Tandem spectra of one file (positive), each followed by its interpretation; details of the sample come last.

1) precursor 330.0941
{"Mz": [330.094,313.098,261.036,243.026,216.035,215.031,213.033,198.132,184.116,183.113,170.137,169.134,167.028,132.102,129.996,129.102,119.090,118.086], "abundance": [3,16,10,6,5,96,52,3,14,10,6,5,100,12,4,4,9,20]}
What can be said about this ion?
By mass alone: 132.102 C6H14NO2+, 118.086 C5H12NO2+. Candidate ion formulas, none certain: C13H20N3O3S2+ (75% of fragment height). Retention 127 s.

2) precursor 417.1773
{"Mz": [417.177,400.151,284.140,269.077,267.113,256.145,239.118,232.101,231.098,229.101,201.106,189.123,171.063,170.060,159.092,153.102,130.065,129.102], "abundance": [10,26,7,12,9,10,12,7,90,46,42,9,6,100,28,28,21,8], "ann": ["C20H25N4O6+ (precursor)","C20H22N3O6+ (NH3 lost)","C16H18N3O2+ (C4H7NO4 lost)","C11H13N2O6+ (C9H12N2 lost)","C16H15N2O2+ (C4H10N2O4 lost)","C15H18N3O+ (C5H7NO5 lost)","C15H15N2O+ (C5H10N2O5 lost)","","C9H15N2O5+ (C11H10N2O lost)","C18H13+ (C2H12N4O6 lost)","","C8H17N2O3+","","C11H8NO+","C10H11N2+","C8H13N2O+","C9H8N+","C6H13N2O+"]}
Identity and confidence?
Tentatively NC(Cc1c[nH]c2ccccc12)C(=O)N1CCCC1C(=O)NC(CC(=O)O)C(=O)O or a related isomer (C20H24N4O6, [M+H]+). Class: Carboxylic acids and derivatives. (p = 0.52). Retention 129 s.
Structure candidates for C20H24N4O6 [M+H]+, most likely first: NC(Cc1c[nH]c2ccccc12)C(=O)N1CCCC1C(=O)NC(CC(=O)O)C(=O)O (37%); other (63%)

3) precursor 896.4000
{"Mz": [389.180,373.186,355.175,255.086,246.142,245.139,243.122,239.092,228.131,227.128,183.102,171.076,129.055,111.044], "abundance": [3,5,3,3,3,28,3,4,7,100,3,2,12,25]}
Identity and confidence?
By mass alone: 129.055 C6H9O3+, 111.044 C6H7O2+. Retention 134 s.

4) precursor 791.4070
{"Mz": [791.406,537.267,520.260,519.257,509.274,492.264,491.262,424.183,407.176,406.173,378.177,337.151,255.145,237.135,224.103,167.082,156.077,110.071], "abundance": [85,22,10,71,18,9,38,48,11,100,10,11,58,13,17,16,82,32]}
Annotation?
By mass alone: 167.082 C8H11N2O2+, 156.077 C6H10N3O2+, 110.071 C5H8N3+. Retention 135 s.

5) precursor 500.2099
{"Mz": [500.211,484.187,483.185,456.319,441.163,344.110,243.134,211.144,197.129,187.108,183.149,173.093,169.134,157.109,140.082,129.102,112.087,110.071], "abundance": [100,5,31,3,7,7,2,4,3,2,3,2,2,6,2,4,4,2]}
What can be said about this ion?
Mass differences fit NH3 to 483.185. By mass alone: 173.093 C7H13N2O3+, 169.134 C9H17N2O+, 157.109 C6H13N4O+, 140.082 C6H10N3O+, 129.102 C6H13N2O+, 112.087 C5H10N3+, 110.071 C5H8N3+. Candidate ion formulas, none certain: C25H28F2N5O4+ (87% of fragment height). Retention 135 s.

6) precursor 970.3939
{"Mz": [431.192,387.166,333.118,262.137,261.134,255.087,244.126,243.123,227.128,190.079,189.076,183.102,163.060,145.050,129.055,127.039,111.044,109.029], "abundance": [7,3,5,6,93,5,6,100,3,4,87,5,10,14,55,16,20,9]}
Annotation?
By mass alone: 163.060 C6H11O5+, 145.050 C6H9O4+, 129.055 C6H9O3+, 127.039 C6H7O3+, 111.044 C6H7O2+, 109.029 C6H5O2+. Retention 143 s.

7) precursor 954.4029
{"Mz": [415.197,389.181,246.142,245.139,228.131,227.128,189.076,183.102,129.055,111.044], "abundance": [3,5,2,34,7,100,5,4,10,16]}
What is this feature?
By mass alone: 129.055 C6H9O3+, 111.044 C6H7O2+. Retention 147 s.

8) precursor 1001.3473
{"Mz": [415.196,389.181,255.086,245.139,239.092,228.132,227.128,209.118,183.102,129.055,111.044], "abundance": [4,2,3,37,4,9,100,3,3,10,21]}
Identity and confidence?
By mass alone: 129.055 C6H9O3+, 111.044 C6H7O2+. Retention 155 s.

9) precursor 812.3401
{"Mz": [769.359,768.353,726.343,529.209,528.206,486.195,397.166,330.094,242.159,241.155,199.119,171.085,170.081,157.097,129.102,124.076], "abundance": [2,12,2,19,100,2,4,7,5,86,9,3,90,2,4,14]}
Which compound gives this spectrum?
By mass alone: 170.081 C8H12NO3+, 124.076 C7H10NO+. Retention 161 s.

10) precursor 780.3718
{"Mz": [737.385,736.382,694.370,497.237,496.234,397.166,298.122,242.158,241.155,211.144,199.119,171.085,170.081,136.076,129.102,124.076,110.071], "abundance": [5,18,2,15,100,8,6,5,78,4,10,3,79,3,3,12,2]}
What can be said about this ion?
Mass differences fit CO2 to 736.382. By mass alone: 170.081 C8H12NO3+, 124.076 C7H10NO+. Retention 161 s.

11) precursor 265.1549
{"Mz": [265.155,247.181,219.149,219.065,207.149,201.112,201.055,178.087,169.086,167.090,166.086,160.987,157.050,123.080,121.084,120.081,101.060], "abundance": [12,2,4,13,2,2,2,2,2,6,100,3,3,4,4,42,5], "ann": ["C14H21N2O3+ (precursor)","","C13H19N2O+ (CH2O2 lost)","","","","","","","","C9H12NO2+ (C5H9NO lost)","","","","","C8H10N+ (C6H11NO3 lost)","C5H9O2+ (C9H12N2O lost)"]}
Which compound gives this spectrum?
Tentatively 2-(5-aminopentanoylamino)-3-phenylpropanoic acid, NCCCCC(=O)NC(Cc1ccccc1)C(=O)O or a related isomer (C14H20N2O3, [M+H]+). Class: Carboxylic acids and derivatives. (p = 0.51). Retention 162 s.
Structure candidates for C14H20N2O3 [M+H]+, most likely first: 2-(5-aminopentanoylamino)-3-phenylpropanoic acid, NCCCCC(=O)NC(Cc1ccccc1)C(=O)O (12%); 2-(4-aminopentanoylamino)-3-phenylpropanoic acid, CC(N)CCC(=O)NC(Cc1ccccc1)C(=O)O (11%); 2-[(4-amino-2-methylbutanoyl)amino]-3-phenylpropanoic acid, CC(CCN)C(=O)NC(Cc1ccccc1)C(=O)O (4%); other (73%)

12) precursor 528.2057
{"Mz": [528.206,484.324,469.163,398.169,397.166,353.176,331.097,330.094,261.036,215.031,200.123,199.119,199.054,182.092,157.097,139.087,115.087,112.087], "abundance": [100,1,1,3,18,1,3,28,2,2,2,30,1,1,8,1,3,1], "ann": ["C21H34N7O5S2+ (precursor)","","","","C16H25N6O4S+ (C5H9NOS lost)","","","C13H20N3O3S2+ (C8H14N4O2 lost)","","","","C8H15N4O2+","","","C7H13N2O2+","","C5H11N2O+",""]}
Which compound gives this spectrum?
Tentatively Pseudotetratide A, CSCCC(NC(=O)c1csc(C2CCCN2C(=O)C(CCCNC(=N)N)NC(C)=O)n1)C(=O)O or a related isomer (C21H33N7O5S2, [M+H]+). Class: Carboxylic acids and derivatives. (p = 0.52). Retention 164 s.
Structure candidates for C21H33N7O5S2 [M+H]+, most likely first: Pseudotetratide A, CSCCC(NC(=O)c1csc(C2CCCN2C(=O)C(CCCNC(=N)N)NC(C)=O)n1)C(=O)O (37%); other (63%)

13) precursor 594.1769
{"Mz": [551.191,550.188,533.161,509.180,508.177,420.151,419.148,402.121,375.158,352.077,221.101,179.079], "abundance": [18,100,7,2,12,11,98,6,8,4,3,2], "ann": ["","C21H33N7NaO5S2+ (CO2 lost)","C21H30N6NaO5S2+ (CH3NO2 lost)","","C19H31N7NaO4S2+ (C3H2O3 lost)","","","","","","",""]}
What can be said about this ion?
Likely formula C22H33N7O7S2 ([M+Na]+, ion C22H33N7NaO7S2+). Another ion of the same compound would help confirm this. (p = 0.73). Retention 165 s.

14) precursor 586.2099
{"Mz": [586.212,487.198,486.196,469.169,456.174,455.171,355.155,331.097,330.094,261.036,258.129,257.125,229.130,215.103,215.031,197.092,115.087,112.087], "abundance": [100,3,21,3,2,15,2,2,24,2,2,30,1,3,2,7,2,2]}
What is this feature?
By mass alone: 115.087 C5H11N2O+, 112.087 C5H10N3+. Retention 165 s.

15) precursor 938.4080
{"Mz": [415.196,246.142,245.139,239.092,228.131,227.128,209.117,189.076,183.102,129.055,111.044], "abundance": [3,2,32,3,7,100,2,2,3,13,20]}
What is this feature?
By mass alone: 129.055 C6H9O3+, 111.044 C6H7O2+. Retention 169 s.

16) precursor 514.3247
{"Mz": [514.325,398.248,397.245,380.219,379.234,371.266,298.176,273.201,272.197,255.170,254.150,243.134,229.155,228.171,215.139,199.108,171.113,129.102], "abundance": [11,8,58,10,4,43,10,7,100,12,25,11,4,19,16,5,5,58], "ann": ["C24H44N5O7+ (precursor)","","C19H33N4O5+ (C5H11NO2 lost)","C19H30N3O5+ (C5H14N2O2 lost)","C19H31N4O4+ (C5H13NO3 lost)","C18H35N4O4+ (C6H9NO3 lost)","C14H24N3O4+","","C13H26N3O3+","C13H23N2O3+","C12H20N3O3+","C11H19N2O4+","C11H21N2O3+","C11H22N3O2+","C10H19N2O3+","C9H15N2O3+","C8H15N2O2+","C6H13N2O+"]}
Annotation?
Tentatively CC(C)C(NC(=O)NC(C(=O)NC1CCCCNC(=O)CC(O)C(C(C)C)NC1=O)C(C)C)C(=O)O or a related isomer (C24H43N5O7, [M+H]+). Class: Carboxylic acids and derivatives. (p = 0.50). Retention 176 s.
Structure candidates for C24H43N5O7 [M+H]+, most likely first: CC(C)C(NC(=O)NC(C(=O)NC1CCCCNC(=O)CC(O)C(C(C)C)NC1=O)C(C)C)C(=O)O (29%); other (71%)

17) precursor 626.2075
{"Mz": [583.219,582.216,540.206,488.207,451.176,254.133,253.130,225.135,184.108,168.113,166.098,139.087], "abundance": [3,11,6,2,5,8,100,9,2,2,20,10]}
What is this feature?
Mass differences fit CO2 to 582.216. By mass alone: 166.098 C8H12N3O+, 139.087 C7H11N2O+. Retention 183 s.

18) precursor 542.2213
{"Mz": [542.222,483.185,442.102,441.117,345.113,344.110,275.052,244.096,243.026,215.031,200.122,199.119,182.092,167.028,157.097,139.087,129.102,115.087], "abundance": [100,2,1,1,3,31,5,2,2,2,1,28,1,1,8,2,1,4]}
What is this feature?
By mass alone: 157.097 C7H13N2O2+, 139.087 C7H11N2O+, 115.087 C5H11N2O+. Candidate ion formulas, none certain: C22H36N7O5S2+ (93% of fragment height). Retention 188 s.

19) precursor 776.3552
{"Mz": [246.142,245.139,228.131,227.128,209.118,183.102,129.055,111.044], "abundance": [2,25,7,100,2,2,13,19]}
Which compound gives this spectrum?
By mass alone: 129.055 C6H9O3+, 111.044 C6H7O2+. Retention 188 s.

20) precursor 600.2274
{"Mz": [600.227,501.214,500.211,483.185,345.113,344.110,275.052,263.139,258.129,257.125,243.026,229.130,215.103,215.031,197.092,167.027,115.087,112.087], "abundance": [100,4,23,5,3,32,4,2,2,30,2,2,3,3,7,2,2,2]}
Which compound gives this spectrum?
By mass alone: 112.087 C5H10N3+. Candidate ion formulas, none certain: C32H34N5O5S+ (96% of fragment height). Retention 191 s.

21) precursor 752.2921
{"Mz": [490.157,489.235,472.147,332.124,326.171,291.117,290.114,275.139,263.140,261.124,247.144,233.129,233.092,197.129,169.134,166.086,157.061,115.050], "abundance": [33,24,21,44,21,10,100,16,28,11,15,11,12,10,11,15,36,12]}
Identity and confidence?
By mass alone: 169.134 C9H17N2O+, 157.061 C6H9N2O3+, 115.050 C4H7N2O2+. Retention 195 s.

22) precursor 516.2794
{"Mz": [516.280,400.204,399.201,373.221,371.206,356.195,229.132], "abundance": [8,15,100,11,2,11,4], "ann": ["C24H39N5NaO6+ (precursor)","","C19H28N4NaO4+ (C5H11NO2 lost)","C18H30N4NaO3+ (C6H9NO3 lost)","","C18H27N3NaO3+ (C6H12N2O3 lost)","C12H18N2NaO+"]}
What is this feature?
Tentatively syringolin A, CC(C)C1C=CC(=O)NCCC=CC(NC(=O)C(NC(=O)NC(C(=O)O)C(C)C)C(C)C)C(=O)N1 or a related isomer (C24H39N5O6, [M+Na]+). (p = 0.50). Retention 195 s.
Structure candidates for C24H39N5O6 [M+Na]+, most likely first: syringolin A, CC(C)C1C=CC(=O)NCCC=CC(NC(=O)C(NC(=O)NC(C(=O)O)C(C)C)C(C)C)C(=O)N1 (50%); other (50%)

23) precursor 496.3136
{"Mz": [379.234,353.255,336.229,318.218,282.181,255.190,254.186,254.151,243.134,237.160,236.176,228.171,215.139,209.165,192.138,129.102,126.091,109.065], "abundance": [15,10,2,3,9,9,100,9,9,4,7,4,20,4,5,15,5,2], "ann": ["C19H31N4O4+ (C5H11NO2 lost)","C18H33N4O3+ (C6H9NO3 lost)","","","C14H24N3O3+","","C13H24N3O2+","C12H20N3O3+","C11H19N2O4+","C13H21N2O2+","C13H22N3O+","C11H22N3O2+","C10H19N2O3+","","C12H18NO+","C6H13N2O+","C7H12NO+",""]}
Identity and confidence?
Tentatively Syringolin B, CC(C)C1C=CC(=O)NCCCCC(NC(=O)C(NC(=O)NC(C(=O)O)C(C)C)C(C)C)C(=O)N1 or a related isomer (C24H41N5O6, [M+H]+). Class: Carboxylic acids and derivatives. (p = 0.50). Retention 197 s.
Structure candidates for C24H41N5O6 [M+H]+, most likely first: Syringolin B, CC(C)C1C=CC(=O)NCCCCC(NC(=O)C(NC(=O)NC(C(=O)O)C(C)C)C(C)C)C(=O)N1 (50%); other (50%)

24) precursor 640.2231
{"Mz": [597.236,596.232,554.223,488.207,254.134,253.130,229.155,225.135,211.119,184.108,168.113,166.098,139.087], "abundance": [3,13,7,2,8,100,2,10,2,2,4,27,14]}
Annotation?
Mass differences fit CO2 to 596.232. By mass alone: 166.098 C8H12N3O+, 139.087 C7H11N2O+. Candidate ion formulas, none certain: C23H39N5O14P+ (94% of fragment height). Retention 198 s.

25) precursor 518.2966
{"Mz": [518.295,402.220,401.216,400.203,375.237,240.107,239.103,183.113,120.081], "abundance": [15,16,100,3,12,3,12,4,2], "ann": ["C24H41N5NaO6+ (precursor)","","C19H30N4NaO4+ (C5H11NO2 lost)","","C18H32N4NaO3+ (C6H9NO3 lost)","","C11H15N2O4+","",""]}
What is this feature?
Tentatively Syringolin B, CC(C)C1C=CC(=O)NCCCCC(NC(=O)C(NC(=O)NC(C(=O)O)C(C)C)C(C)C)C(=O)N1 or a related isomer (C24H41N5O6, [M+Na]+). Class: Carboxylic acids and derivatives. (p = 0.51). Retention 199 s.
Structure candidates for C24H41N5O6 [M+Na]+, most likely first: Syringolin B, CC(C)C1C=CC(=O)NCCCCC(NC(=O)C(NC(=O)NC(C(=O)O)C(C)C)C(C)C)C(=O)N1 (51%); other (49%)

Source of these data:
Species: Pseudomonas sp. GV054
MS platform: Q Exactive
Run details: strain: Pseudomonas sp. GV054; extract: methanol-water (1:1); material: culture supernatant; method: C18 reverse phase, positive mode, Q Exactive; medium: R2A
Study: Populus trees 153 microbial isolates
